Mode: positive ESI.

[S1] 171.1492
<55.0549, 7> [C4H7+ loss of C5H12N2O]
<72.0450, 85> [C3H6NO+ loss of C6H13N]
<83.0861, 25> [C6H11+ loss of C3H8N2O]
<89.0714, 100> [C3H9N2O+ loss of C6H10]
<100.1127, 14> [C6H14N+ loss of C3H5NO]
<171.1493, 98> [precursor]
Call: Likely formula C9H18N2O ([M+H]+, ion C9H19N2O+). Confidence 0.90. Observed at 10.2 min.
Ranked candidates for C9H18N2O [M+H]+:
- 3-Cyclohexyl-1,1-dimethylurea, CN(C)C(=O)NC1CCCCC1 (0.15)
- none of these (0.85)

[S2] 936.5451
<209.0416, 19> [C8H10NaO5+]
<218.0377, 22>
<345.2037, 19> [C19H30NaO4+]
<381.2408, 14> [C23H34NaO3+]
<409.2331, 33>
<453.2232, 12> [C34H29O+]
<582.3015, 12> [C28H47NaO11+•]
<607.3898, 13>
<614.3329, 12> [C34H48NO9+]
<936.5440, 100> [precursor]
Call: Ion formula C51H79NNaO13+; adduct and structure open. A better scan would help confirm this. Confidence 0.98. Observed at 10.3 min.

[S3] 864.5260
<81.0704, 38> [C6H9+]
<84.0813, 100> [C5H10N+]
<93.0704, 38> [C7H9+]
<105.0703, 53> [C8H9+]
<107.0859, 47> [C8H11+]
<119.0858, 39> [C9H11+]
<130.0865, 78> [C6H12NO2+]
<133.1013, 60> [C10H13+]
<147.1169, 64> [C11H15+]
<175.1118, 63> [C12H15O+]
Call: Best ion formula, uncertain: C50H74NO11+. Confidence 0.69. Observed at 10.3 min.
Ranked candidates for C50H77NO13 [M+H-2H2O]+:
- COC1CC(CC(C)C2CC(=O)C(C)C=C(C)C(O)C(OC)C(=O)C(C)CC(C)C=CC=CC=C(C)C(O)CC3CCC(C)C(O)(O3)C(=O)C(=O)N3CCCCC3C(=O)O2)CCC1O (0.17)
- 41-O-demethylrapamycin, COC1CC2CCC(C)C(O)(O2)C(=O)C(=O)N2CCCCC2C(=O)OC(C(C)CC2CCC(O)C(O)C2)CC(=O)C(C)C=C(C)C(O)C(OC)C(=O)C(C)CC(C)C=CC=CC=C1C (0.03)
- none of these (0.80)

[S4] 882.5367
<84.0814, 100> [C5H10N+]
<95.0860, 41> [C7H11+]
<105.0703, 55> [C8H9+]
<107.0859, 49> [C8H11+]
<119.0858, 46> [C9H11+]
<130.0865, 67> [C6H12NO2+]
<133.1013, 62> [C10H13+]
<147.1169, 69> [C11H15+]
<157.1013, 41> [C12H13+]
<175.1119, 72> [C12H15O+]
Call: Best ion formula, uncertain: C50H76NO12+. Confidence 0.81. Observed at 10.3 min.
Ranked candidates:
- COC1CC(CC(C)C2CC(=O)C(C)=CC(C)C(O)C(OC)C(=O)C(C)CC(C)C=CC=CC=C(C)C(O)CC3CCC(C)C(O)(O3)C(=O)C(=O)N3CCCCC3C(=O)O2)CCC1O as [M+H-H2O]+ (0.18)
- COC1CC(CC(C)C2CC(=O)C(C)C=C(C)C(O)C(OC)C(=O)C(C)CC(C)C=CC=CC=C(C)C=CC3CCC(C)C(O)(O3)C(=O)C(=O)N3CCCCC3C(=O)O2)CCC1O as [M+H]+ (0.05)
- 41-O-demethylrapamycin, COC1CC2CCC(C)C(O)(O2)C(=O)C(=O)N2CCCCC2C(=O)OC(C(C)CC2CCC(O)C(O)C2)CC(=O)C(C)C=C(C)C(O)C(OC)C(=O)C(C)CC(C)C=CC=CC=C1C as [M+H-H2O]+ (0.03)
- none of these (0.74)

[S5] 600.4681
<87.0447, 6> [C4H7O2+]
<89.0602, 100> [C4H9O2+]
<133.0861, 52> [C6H13O3+]
<177.1118, 11> [C8H17O4+]
<221.1383, 2>
<303.3287, 4>
<415.2544, 3>
Call: Likely Polidocanol, CCCCCCCCCCCCOCCOCCOCCOCCOCCOCCOCCOCCOCCO or a close isomer (C30H62O10, [M+NH4]+). Likely class: Organooxygen compounds. Confidence 0.86. Observed at 10.3 min.
Ranked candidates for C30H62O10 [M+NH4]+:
- Polidocanol, CCCCCCCCCCCCOCCOCCOCCOCCOCCOCCOCCOCCOCCO (0.86)
- none of these (0.14)

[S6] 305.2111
<69.0341, 35> [C4H5O+]
<80.0501, 46>
<81.0705, 33> [C6H9+]
<95.0496, 35> [C6H7O+]
<107.0858, 30> [C8H11+ loss of C11H18O3]
<109.1016, 100> [C8H13+ loss of C11H16O3]
<121.1015, 37> [C9H13+ loss of C10H16O3]
<123.1168, 52> [C9H15+ loss of C10H14O3]
<135.0807, 35> [C9H11O+ loss of C10H18O2]
<305.2129, 49> [precursor]
Call: Likely formula C19H28O3 ([M+H]+, ion C19H29O3+). Confidence 0.76. Observed at 10.4 min.

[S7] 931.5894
<84.0813, 100> [C5H10N+ tetrahydropyridinium (piperidine type)]
<93.0704, 46> [C7H9+]
<95.0859, 60> [C7H11+]
<105.0703, 57> [C8H9+]
<107.0859, 64> [C8H11+]
<119.0857, 51> [C9H11+]
<130.0864, 76> [C6H12NO2+]
<133.1014, 58> [C10H13+]
<147.1168, 77> [C11H15+]
<175.1118, 62> [C12H15O+]
Call: Likely Rapamycin, COC1CC2CCC(C)C(O)(O2)C(=O)C(=O)N2CCCCC2C(=O)OC(C(C)CC2CCC(O)C(OC)C2)CC(=O)C(C)C=C(C)C(O)C(OC)C(=O)C(C)CC(C)C=CC=CC=C1C (C51H79NO13, [M+NH4]+). Likely class: Peptidomimetics. Confidence 0.78. Observed at 10.4 min.
Ranked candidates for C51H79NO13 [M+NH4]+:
- Rapamycin, COC1CC2CCC(C)C(O)(O2)C(=O)C(=O)N2CCCCC2C(=O)OC(C(C)CC2CCC(O)C(OC)C2)CC(=O)C(C)C=C(C)C(O)C(OC)C(=O)C(C)CC(C)C=CC=CC=C1C (0.78)
- Seco Rapamycin, COC(CC1CCC(C)C(O)(C(=O)C(=O)N2CCCCC2C(=O)O)O1)C(C)=CC=CC=CC(C)CC(C)C(=O)C(OC)C(O)C(C)=CC(C)C(=O)C=CC(C)CC1CCC(O)C(OC)C1 (0.04)
- none of these (0.18)

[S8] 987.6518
<74.0971, 100> [C4H12N+]
<84.0813, 20> [C5H10N+]
<95.0860, 12> [C7H11+]
<105.0702, 11> [C8H9+]
<107.0859, 15> [C8H11+]
<119.0858, 11> [C9H11+]
<130.0865, 15> [C6H12NO2+]
<133.1013, 12> [C10H13+]
<147.1168, 14> [C11H15+]
<175.1119, 12> [C12H15O+]
Call: [M+NH4]+ of C55H87NO13; a weak lead is CCOC1CCC(CC(C)C2CC(=O)C(C)C=C(C)C(OCC)C(OC)C(=O)C(C)CC(C)C=CC=CC=C(C)C(OC)CC3CCC(C)C(O)(O3)C(=O)C(=O)N3CCCCC3C(=O)O2)CC1OC or something close to it. Confidence 0.52. Observed at 10.4 min.
Ranked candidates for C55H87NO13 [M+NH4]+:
- CCCCOC1CCC(CC(C)C2CC(=O)C(C)C=C(C)C(O)C(OC)C(=O)C(C)CC(C)C=CC=CC=C(C)C(OC)CC3CCC(C)C(O)(O3)C(=O)C(=O)N3CCCCC3C(=O)O2)CC1OC (0.06)
- CCOC1CCC(CC(C)C2CC(=O)C(C)C=C(C)C(OCC)C(OC)C(=O)C(C)CC(C)C=CC=CC=C(C)C(OC)CC3CCC(C)C(O)(O3)C(=O)C(=O)N3CCCCC3C(=O)O2)CC1OC (0.06)
- C=C1C(C)CC(C)C=CC=CC=C(C)C(OC)CC2CCC(C)C(O)(O2)C(=O)C(=O)N2CCCCC2C(=O)OC(C(C)CC2CCC(OCCOC)C(OC)C2)CC(=O)C(C)C=C(C)C(O)C1OC (0.05)
- CCCOC1CCC(CC(C)C2CC(=O)C(C)C=C(C)C(OC)C(OC)C(=O)C(C)CC(C)C=CC=CC=C(C)C(OC)CC3CCC(C)C(O)(O3)C(=O)C(=O)N3CCCCC3C(=O)O2)CC1OC (0.04)
- none of these (0.79)

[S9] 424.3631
<57.0706, 3>
<89.0602, 100>
<107.0705, 2>
<133.0860, 46>
<151.0966, 4> [C6H15O4+]
<177.1120, 7>
<195.1225, 3>
<239.1490, 22> [C10H23O6+ loss of C12H27N]
Call: Likely Laureth-5, CCCCCCCCCCCCOCCOCCOCCOCCOCCO or a close isomer (C22H46O6, [M+NH4]+). Likely class: Organooxygen compounds. Confidence 0.77. Observed at 10.4 min.
Ranked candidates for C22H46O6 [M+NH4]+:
- Laureth-5, CCCCCCCCCCCCOCCOCCOCCOCCOCCO (0.49)
- CCCCCCCCCCC(C)OCCOCCOCCOCCOCCO (0.17)
- CCCCCCCCCC(CC)OCCOCCOCCOCCOCCO (0.09)
- CCCCCCCC(CCCC)OCCOCCOCCOCCOCCO (0.04)
- none of these (0.21)

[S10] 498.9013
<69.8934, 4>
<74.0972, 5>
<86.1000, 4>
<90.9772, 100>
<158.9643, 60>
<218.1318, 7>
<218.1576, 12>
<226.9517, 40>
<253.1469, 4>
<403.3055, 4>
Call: Reads as salt cluster ion (C7H3O10F6Na6+). Confidence 0.96. Observed at 10.5 min.

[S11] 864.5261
<84.0813, 100> [C5H10N+]
<93.0704, 43> [C7H9+]
<95.0860, 40> [C7H11+]
<105.0701, 48> [C8H9+]
<107.0859, 42> [C8H11+]
<130.0864, 82> [C6H12NO2+]
<133.1013, 62> [C10H13+]
<147.1169, 63> [C11H15+]
<157.1012, 40> [C12H13+]
<175.1118, 63> [C12H15O+]
Call: Best ion formula, uncertain: C50H74NO11+. Confidence 0.69. Observed at 10.5 min.
Ranked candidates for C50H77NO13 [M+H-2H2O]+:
- COC1CC(CC(C)C2CC(=O)C(C)C=C(C)C(O)C(OC)C(=O)C(C)CC(C)C=CC=CC=C(C)C(O)CC3CCC(C)C(O)(O3)C(=O)C(=O)N3CCCCC3C(=O)O2)CCC1O (0.17)
- 41-O-demethylrapamycin, COC1CC2CCC(C)C(O)(O2)C(=O)C(=O)N2CCCCC2C(=O)OC(C(C)CC2CCC(O)C(O)C2)CC(=O)C(C)C=C(C)C(O)C(OC)C(=O)C(C)CC(C)C=CC=CC=C1C (0.03)
- none of these (0.80)

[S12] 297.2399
<57.0707, 11> [C4H9+]
<67.0547, 8> [C5H7+]
<69.0703, 6> [C5H9+]
<71.0859, 8> [C5H11+]
<81.0701, 9> [C6H9+]
<95.0859, 13> [C7H11+]
<121.1010, 6> [C9H13+ loss of C7H21NaO3]
<133.1015, 6>
<161.0185, 6>
<297.2398, 100> [precursor]
Call: Likely 2-(2-dodecoxyethoxy)ethanol, CCCCCCCCCCCCOCCOCCO or a close isomer (C16H34O3, [M+Na]+). Likely class: Organooxygen compounds. This ion alone may not settle the call. Confidence 0.71. Observed at 10.5 min.

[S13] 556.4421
<57.0705, 17> [C4H9+]
<71.0860, 14> [C5H11+]
<73.0654, 4>
<74.0970, 6>
<85.1016, 11> [C6H13+]
<89.0602, 100> [C4H9O2+]
<90.9774, 4>
<133.0860, 41> [C6H13O3+]
<177.1119, 11> [C8H17O4+]
<300.7579, 3>
Call: Likely Octaethylene glycol monododecyl ether, CCCCCCCCCCCCOCCOCCOCCOCCOCCOCCOCCOCCO or a close isomer (C28H58O9, [M+NH4]+). Likely class: Organooxygen compounds. Confidence 0.70. Observed at 10.5 min.
Ranked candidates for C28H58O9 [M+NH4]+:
- Octaethylene glycol monododecyl ether, CCCCCCCCCCCCOCCOCCOCCOCCOCCOCCOCCOCCO (0.70)
- none of these (0.30)

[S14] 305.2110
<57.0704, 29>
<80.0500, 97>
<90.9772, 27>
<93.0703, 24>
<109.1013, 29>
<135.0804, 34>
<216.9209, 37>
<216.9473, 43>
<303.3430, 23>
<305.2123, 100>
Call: Best ion formula, uncertain: C19H29O3+. Observed at 10.5 min.

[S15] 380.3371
<57.0706, 34> [C4H9+]
<71.0860, 27> [C5H11+]
<74.0969, 15>
<85.1014, 22> [C6H13+]
<89.0602, 100>
<133.0859, 40>
<195.1230, 24> [C8H19O5+ loss of C12H27N]
<219.0683, 22>
<270.8766, 6>
<303.3243, 7>
Call: Likely 3,6,9,12-Tetraoxatetracosan-1-ol, CCCCCCCCCCCCOCCOCCOCCOCCO or a close isomer (C20H42O5, [M+NH4]+). Likely class: Organooxygen compounds. Confidence 0.78. Observed at 10.6 min.
Ranked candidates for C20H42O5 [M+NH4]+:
- 3,6,9,12-Tetraoxatetracosan-1-ol, CCCCCCCCCCCCOCCOCCOCCOCCO (0.78)
- 2-[2-[2-[2-(5-methylundecoxy)ethoxy]ethoxy]ethoxy]ethanol, CCCCCCC(C)CCCCOCCOCCOCCOCCO (0.05)
- none of these (0.17)

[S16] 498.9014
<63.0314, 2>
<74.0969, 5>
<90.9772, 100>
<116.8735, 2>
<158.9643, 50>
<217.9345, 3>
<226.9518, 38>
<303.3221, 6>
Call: Reads as salt cluster ion (C7H3O10F6Na6+). Confidence 0.96. Observed at 10.6 min.

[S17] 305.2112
<69.0342, 38> [C4H5O+]
<80.0501, 26>
<81.0705, 29> [C6H9+]
<90.9772, 29>
<93.0705, 35> [C7H9+]
<95.0498, 27> [C6H7O+]
<107.0861, 24> [C8H11+ loss of C11H18O3]
<109.1016, 100> [C8H13+ loss of C11H16O3]
<121.1013, 30> [C9H13+ loss of C10H16O3]
<123.1170, 49> [C9H15+ loss of C10H14O3]
Call: Likely formula C19H28O3 ([M+H]+, ion C19H29O3+). Confidence 0.76. Observed at 10.6 min.

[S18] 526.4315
<57.0706, 8> [C4H9+]
<71.0860, 11> [C5H11+]
<74.0970, 6>
<85.1018, 7> [C6H13+]
<89.0602, 100>
<133.0860, 53>
<177.1118, 11>
<216.9841, 12>
<303.3254, 4>
<327.2011, 7> [C14H31O8+ loss of C13H29N]
Call: [M+NH4]+ of C27H56O8; a weak lead is CCCCCCCCCCCCCOCCOCCOCCOCCOCCOCCOCCO or something close to it. Likely class: Organooxygen compounds. Confidence 0.69. Observed at 10.7 min.
Ranked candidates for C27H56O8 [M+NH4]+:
- CCCCCCCCCCCCCOCCOCCOCCOCCOCCOCCOCCO (0.69)
- CC(C)CCCCCCCCCCOCCOCCOCCOCCOCCOCCOCCO (0.04)
- none of these (0.27)

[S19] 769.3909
<74.0970, 58> [C4H12N+]
<95.0860, 65> [C7H11+]
<107.0861, 39> [C8H11+]
<109.0651, 26> [C7H9O+]
<111.0809, 24> [C7H11O+]
<123.0806, 55> [C8H11O+]
<151.0754, 100> [C9H11O2+]
<163.1116, 27> [C11H15O+]
<179.1068, 29> [C11H15O2+]
<272.0554, 31> [C14H10NO5+]
Call: [M+H]+ of C41H56N2O12; a weak lead is CCCNCc1c2c(O)c3c(O)c(C)c4c(c3c1O)C(=O)C(C)(OC=CC(OC)C(C)C(OC(C)=O)C(C)C(O)C(C)C(O)C(C)C=CC=C(C)C(=O)N2)O4 or something close to it. Confidence 0.52. Observed at 10.7 min.
Ranked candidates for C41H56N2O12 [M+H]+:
- CCN(CC)C(=O)COc1cc2c(O)c3c(O)c(C)c4c(c13)C(=O)C(C)(OC=CC(OC)C(C)C(O)C(C)C(O)C(C)C(O)C(C)C=CC=C(C)C(=O)N2)O4 (0.29)
- CCCNCc1c2c(O)c3c(O)c(C)c4c(c3c1O)C(=O)C(C)(OC=CC(OC)C(C)C(OC(C)=O)C(C)C(O)C(C)C(O)C(C)C=CC=C(C)C(=O)N2)O4 (0.07)
- none of these (0.64)

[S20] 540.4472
<87.0447, 3>
<89.0602, 100>
<133.0860, 51>
<177.1123, 11>
<217.0080, 2>
<327.2020, 7> [C14H31O8+]
Call: [M+NH4]+ of C28H58O8; a weak lead is CCCCCCCCCCCCCCOCCOCCOCCOCCOCCOCCOCCO or something close to it. Likely class: Organooxygen compounds. Confidence 0.60. Observed at 10.8 min.
Ranked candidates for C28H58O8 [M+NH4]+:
- CCCCCCCCCCCCCCOCCOCCOCCOCCOCCOCCOCCO (0.60)
- none of these (0.40)

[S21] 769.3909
<74.0971, 49> [C4H12N+]
<95.0860, 61> [C7H11+]
<107.0858, 35> [C8H11+]
<109.0652, 28> [C7H9O+]
<123.0804, 64> [C8H11O+]
<151.0754, 100> [C9H11O2+]
<163.1117, 25> [C11H15O+]
<179.1070, 31> [C11H15O2+]
<217.1165, 31>
<272.0548, 37> [C14H10NO5+]
Call: [M+H]+ of C41H56N2O12; a weak lead is CCCNCc1c2c(O)c3c(O)c(C)c4c(c3c1O)C(=O)C(C)(OC=CC(OC)C(C)C(OC(C)=O)C(C)C(O)C(C)C(O)C(C)C=CC=C(C)C(=O)N2)O4 or something close to it. Confidence 0.52. Observed at 10.8 min.
Ranked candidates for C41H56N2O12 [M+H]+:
- CCN(CC)C(=O)COc1cc2c(O)c3c(O)c(C)c4c(c13)C(=O)C(C)(OC=CC(OC)C(C)C(O)C(C)C(O)C(C)C(O)C(C)C=CC=C(C)C(=O)N2)O4 (0.29)
- CCCNCc1c2c(O)c3c(O)c(C)c4c(c3c1O)C(=O)C(C)(OC=CC(OC)C(C)C(OC(C)=O)C(C)C(O)C(C)C(O)C(C)C=CC=C(C)C(=O)N2)O4 (0.07)
- none of these (0.64)

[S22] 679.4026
<429.2605, 3> [C24H38NaO5+]
<447.2716, 23> [C24H40NaO6+]
<465.2820, 18> [C24H42NaO7+]
<487.3023, 8> [C27H44NaO6+ loss of C8H16O5]
<567.3673, 5>
<585.3757, 4> [C33H54NaO7+ loss of C2H6O4]
<603.3871, 2> [C33H56NaO8+ loss of C2H4O3]
<643.3783, 4>
<661.3915, 51> [C35H58NaO10+ loss of H2O]
<679.4026, 100> [precursor]
Call: [M+Na]+ of C35H60O11; a weak lead is Monensin B, COC(C(C)C(=O)O)C(C)C1OC2(CCC(C)(C3CCC(C)(C4OC(C5OC(O)(CO)C(C)CC5C)CC4C)O3)O2)CC(O)C1C or something close to it. Likely class: Fatty Acyls. Confidence 0.52. Observed at 10.9 min.
Ranked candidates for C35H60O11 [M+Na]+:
- Monensin B, COC(C(C)C(=O)O)C(C)C1OC2(CCC(C)(C3CCC(C)(C4OC(C5OC(O)(CO)C(C)CC5C)CC4C)O3)O2)CC(O)C1C (0.43)
- none of these (0.57)

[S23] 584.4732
<57.0706, 20> [C4H9+]
<71.0862, 22> [C5H11+]
<73.0655, 6> [C4H9O+]
<74.0970, 4>
<85.1018, 13> [C6H13+]
<87.0446, 5> [C4H7O2+]
<89.0602, 100> [C4H9O2+]
<133.0861, 40> [C6H13O3+]
<177.1126, 11> [C8H17O4+]
<303.3220, 3>
Call: [M+NH4]+ of C30H62O9; a weak lead is CCCCCCCCCCCCCCOCCOCCOCCOCCOCCOCCOCCOCCO or something close to it. Likely class: Organooxygen compounds. Confidence 0.61. Observed at 10.9 min.
Ranked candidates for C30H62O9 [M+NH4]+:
- CCCCCCCCCCCCCCOCCOCCOCCOCCOCCOCCOCCOCCO (0.61)
- none of these (0.39)

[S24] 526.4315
<57.0705, 5> [C4H9+]
<74.0969, 13>
<89.0603, 100>
<133.0860, 41>
<177.1117, 10>
<217.7735, 19>
<303.3258, 6>
<317.1687, 4>
<327.1999, 7>
Call: Best ion formula, uncertain: C27H60NO8+. Likely class: Organooxygen compounds. Confidence 0.62. Observed at 10.9 min.
Ranked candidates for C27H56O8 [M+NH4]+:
- CCCCCCCCCCCCCOCCOCCOCCOCCOCCOCCOCCO (0.24)
- CC(C)CCCCCCCCCCOCCOCCOCCOCCOCCOCCOCCO (0.03)
- CCCCCCCCCCCC(C)OCCOCCOCCOCCOCCOCCOCCO (in silico) (0.03)
- none of these (0.70)

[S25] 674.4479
<107.0859, 30> [C8H11+]
<125.0963, 100> [C8H13O+]
<149.0961, 47> [C10H13O+]
<167.1067, 14> [C10H15O2+]
<247.1692, 21> [C16H23O2+]
<265.1797, 30> [C16H25O3+]
<305.2110, 14> [C19H29O3+]
<407.2790, 20> [C24H39O5+]
<429.3010, 14>
<447.3103, 34>
Call: [M+NH4]+ of C35H60O11; a weak lead is Monensin B, COC(C(C)C(=O)O)C(C)C1OC2(CCC(C)(C3CCC(C)(C4OC(C5OC(O)(CO)C(C)CC5C)CC4C)O3)O2)CC(O)C1C or something close to it. Likely class: Fatty Acyls. Confidence 0.52. Observed at 11.0 min.
Ranked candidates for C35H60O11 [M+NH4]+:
- Monensin B, COC(C(C)C(=O)O)C(C)C1OC2(CCC(C)(C3CCC(C)(C4OC(C5OC(O)(CO)C(C)CC5C)CC4C)O3)O2)CC(O)C1C (0.42)
- CCC1(C2OC(C3OC(O)(CO)C(C)CC3C)CC2C)CCC(C2(C)CCC3(CC(O)C(C)C(C(C)C(O)C(C)C(=O)O)O3)O2)O1 (0.05)
- none of these (0.53)

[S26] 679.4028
<429.2605, 3> [C24H38NaO5+]
<447.2718, 19> [C24H40NaO6+]
<465.2825, 14> [C24H42NaO7+]
<469.2926, 2> [C27H42NaO5+]
<487.3027, 7> [C27H44NaO6+ loss of C8H16O5]
<567.3651, 5>
<585.3757, 4> [C33H54NaO7+ loss of C2H6O4]
<643.3818, 4>
<661.3922, 54> [C35H58NaO10+ loss of H2O]
<679.4028, 100> [precursor]
Call: [M+Na]+ of C35H60O11; a weak lead is Monensin B, COC(C(C)C(=O)O)C(C)C1OC2(CCC(C)(C3CCC(C)(C4OC(C5OC(O)(CO)C(C)CC5C)CC4C)O3)O2)CC(O)C1C or something close to it. Likely class: Fatty Acyls. Confidence 0.52. Observed at 11.1 min.
Ranked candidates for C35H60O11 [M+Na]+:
- Monensin B, COC(C(C)C(=O)O)C(C)C1OC2(CCC(C)(C3CCC(C)(C4OC(C5OC(O)(CO)C(C)CC5C)CC4C)O3)O2)CC(O)C1C (0.43)
- none of these (0.57)

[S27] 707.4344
<75.0433, 5> [C3H7O2+]
<138.8896, 4>
<139.9223, 4>
<443.2749, 16>
<461.2867, 12> [C25H42NaO6+]
<483.3030, 6>
<601.0737, 4>
<657.3931, 8>
<675.4086, 100> [C36H60NaO10+ loss of CH4O]
<707.4434, 13> [precursor]
Call: Likely formula C37H64O11 ([M+Na]+, ion C37H64NaO11+). Likely class: Fatty Acyls. A better scan would help confirm this. Confidence 0.93. Observed at 11.1 min.
Ranked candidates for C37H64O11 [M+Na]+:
- CCC1(C2OC(C3OC(CO)(OC)C(C)CC3C)CC2C)CCC(C2(C)CCC3(CC(O)C(C)C(C(C)C(OC)C(C)C(=O)O)O3)O2)O1 (0.30)
- CCC1(C2OC(C3OC(O)(CO)C(C)CC3C)CC2C)CCC(C2(C)CCC3(CC(O)C(C)C(C(C)C(OC)C(C)C(=O)OC)O3)O2)O1 (0.09)
- CCC1(C2CCC(CC)(C3OC(C4OC(O)(CO)C(C)CC4C)CC3C)O2)CCC2(CC(O)C(C)C(C(C)C(OC)C(C)C(=O)O)O2)O1 (0.05)
- CCC1(C2OC(C3OC(O)(CO)C(C)CC3C)CC2C)CCC(C2(C)CCC3(CC(OC)C(C)C(C(C)C(OC)C(C)C(=O)O)O3)O2)O1 (0.04)
- none of these (0.52)

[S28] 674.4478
<107.0859, 29> [C8H11+]
<125.0963, 100> [C8H13O+]
<149.0962, 45> [C10H13O+]
<247.1691, 21> [C16H23O2+]
<265.1798, 29> [C16H25O3+]
<305.2108, 17> [C19H29O3+]
<407.2791, 19> [C24H39O5+]
<429.3008, 16>
<447.3103, 36>
<603.3889, 14> [C35H55O8+ loss of H9NO3]
Call: [M+NH4]+ of C35H60O11; a weak lead is Monensin B, COC(C(C)C(=O)O)C(C)C1OC2(CCC(C)(C3CCC(C)(C4OC(C5OC(O)(CO)C(C)CC5C)CC4C)O3)O2)CC(O)C1C or something close to it. Likely class: Fatty Acyls. Confidence 0.52. Observed at 11.1 min.
Ranked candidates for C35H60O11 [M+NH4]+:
- Monensin B, COC(C(C)C(=O)O)C(C)C1OC2(CCC(C)(C3CCC(C)(C4OC(C5OC(O)(CO)C(C)CC5C)CC4C)O3)O2)CC(O)C1C (0.42)
- CCC1(C2OC(C3OC(O)(CO)C(C)CC3C)CC2C)CCC(C2(C)CCC3(CC(O)C(C)C(C(C)C(O)C(C)C(=O)O)O3)O2)O1 (0.05)
- none of these (0.53)

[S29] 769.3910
<74.0970, 59> [C4H12N+]
<95.0860, 57> [C7H11+]
<107.0859, 39> [C8H11+]
<109.0652, 26> [C7H9O+]
<111.0807, 21> [C7H11O+]
<123.0807, 58> [C8H11O+]
<151.0754, 100> [C9H11O2+]
<163.1117, 27> [C11H15O+]
<179.1067, 29> [C11H15O2+]
<272.0552, 32> [C14H10NO5+]
Call: [M+H]+ of C41H56N2O12; a weak lead is CCCNCc1c2c(O)c3c(O)c(C)c4c(c3c1O)C(=O)C(C)(OC=CC(OC)C(C)C(OC(C)=O)C(C)C(O)C(C)C(O)C(C)C=CC=C(C)C(=O)N2)O4 or something close to it. Confidence 0.52. Observed at 11.1 min.
Ranked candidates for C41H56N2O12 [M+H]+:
- CCN(CC)C(=O)COc1cc2c(O)c3c(O)c(C)c4c(c13)C(=O)C(C)(OC=CC(OC)C(C)C(O)C(C)C(O)C(C)C(O)C(C)C=CC=C(C)C(=O)N2)O4 (0.29)
- CCCNCc1c2c(O)c3c(O)c(C)c4c(c3c1O)C(=O)C(C)(OC=CC(OC)C(C)C(OC(C)=O)C(C)C(O)C(C)C(O)C(C)C=CC=C(C)C(=O)N2)O4 (0.07)
- none of these (0.64)

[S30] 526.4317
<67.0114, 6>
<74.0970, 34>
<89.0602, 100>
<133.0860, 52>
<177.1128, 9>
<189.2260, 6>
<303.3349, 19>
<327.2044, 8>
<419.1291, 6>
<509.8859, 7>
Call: Best ion formula, uncertain: C27H60NO8+. Likely class: Organooxygen compounds. Confidence 0.62. Observed at 11.1 min.

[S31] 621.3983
<74.0970, 14>
<95.0859, 14> [C7H11+]
<107.0857, 9> [C8H11+]
<125.0960, 18> [C8H13O+]
<149.0960, 10> [C10H13O+]
<303.3355, 9>
<365.1552, 12>
<463.3017, 10>
<475.3382, 11>
<621.3970, 100> [precursor]
Call: Ion formula C35H57O9+; adduct and structure open. A better scan would help confirm this. Confidence 0.90. Observed at 11.2 min.

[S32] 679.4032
<303.3110, 2>
<429.2608, 4> [C24H38NaO5+]
<447.2718, 21> [C24H40NaO6+]
<465.2827, 18> [C24H42NaO7+]
<487.3025, 9> [C27H44NaO6+ loss of C8H16O5]
<567.3640, 7>
<585.3713, 5>
<643.3852, 2>
<661.3919, 50> [C35H58NaO10+ loss of H2O]
<679.4036, 100> [precursor]
Call: [M+Na]+ of C35H60O11; a weak lead is Monensin B, COC(C(C)C(=O)O)C(C)C1OC2(CCC(C)(C3CCC(C)(C4OC(C5OC(O)(CO)C(C)CC5C)CC4C)O3)O2)CC(O)C1C or something close to it. Likely class: Fatty Acyls. Confidence 0.52. Observed at 11.2 min.
Ranked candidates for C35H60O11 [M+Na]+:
- Monensin B, COC(C(C)C(=O)O)C(C)C1OC2(CCC(C)(C3CCC(C)(C4OC(C5OC(O)(CO)C(C)CC5C)CC4C)O3)O2)CC(O)C1C (0.43)
- none of these (0.57)

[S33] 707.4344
<303.3368, 6>
<443.2765, 5> [C25H40NaO5+]
<461.2865, 10>
<463.2524, 3> [C20H40NaO10+]
<483.3141, 3>
<486.0815, 3>
<501.3197, 3> [C28H46NaO6+]
<675.4069, 32> [C36H60NaO10+ loss of CH4O]
<689.4211, 11>
<707.4338, 100> [precursor]
Call: [M+Na]+ of C37H64O11; a weak lead is CCC1(C2CCC(CC)(C3OC(C4OC(O)(CO)C(C)CC4C)CC3C)O2)CCC2(CC(O)C(C)C(C(C)C(OC)C(C)C(=O)O)O2)O1 or something close to it. Likely class: Fatty Acyls. Confidence 0.51. Observed at 11.2 min.
Ranked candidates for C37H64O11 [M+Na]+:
- CCC1(C2OC(C3OC(O)(CO)C(C)CC3C)CC2C)CCC(C2(C)CCC3(CC(O)C(C)C(C(C)C(OC)C(C)C(=O)OC)O3)O2)O1 (0.12)
- Kijimicin, CCC(O)C1(C)CC(C)C(O)(C2CC(C)C(C3(C)CCC(C4CCC5(O4)OC(C(C)C(OC)C(C)C(=O)O)C(C)C(OC)C5C)O3)O2)O1 (0.07)
- CCC1(C2OC(C3OC(O)(CO)C(C)CC3C)CC2C)CCC(C2(C)CCC3(CC(OC)C(C)C(C(C)C(OC)C(C)C(=O)O)O3)O2)O1 (0.07)
- CCC1(C2CCC(CC)(C3OC(C4OC(O)(CO)C(C)CC4C)CC3C)O2)CCC2(CC(O)C(C)C(C(C)C(OC)C(C)C(=O)O)O2)O1 (0.03)
- none of these (0.71)

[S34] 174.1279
<111.0557, 9>
<118.0655, 7> [C8H8N+ loss of C4H8]
<132.0809, 24> [C9H10N+ loss of C3H6]
<133.0636, 7>
<144.0811, 3> [C10H10N+ loss of C2H6]
<145.0884, 4> [C10H11N+•]
<146.0965, 5> [C10H12N+ loss of C2H4]
<158.0965, 3> [C11H12N+ loss of CH4]
<159.1044, 6> [C11H13N+•]
<174.1278, 100> [precursor]
Call: Likely 2,2,4-Trimethyl-1,2-dihydroquinoline, CC1=CC(C)(C)Nc2ccccc21 (C12H15N, [M+H]+). Likely class: Quinolines and derivatives. Confidence 0.84. Observed at 11.2 min.
Ranked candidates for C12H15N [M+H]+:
- 2,2,4-Trimethyl-1,2-dihydroquinoline, CC1=CC(C)(C)Nc2ccccc21 (0.84)
- none of these (0.16)

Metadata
MS platform: Q Exactive HF
Preparation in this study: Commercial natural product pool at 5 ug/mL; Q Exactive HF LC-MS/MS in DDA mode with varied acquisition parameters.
Method: DDA, microscans 1
Dose: 5 ug/mL
Material: commercial natural products pool
Study: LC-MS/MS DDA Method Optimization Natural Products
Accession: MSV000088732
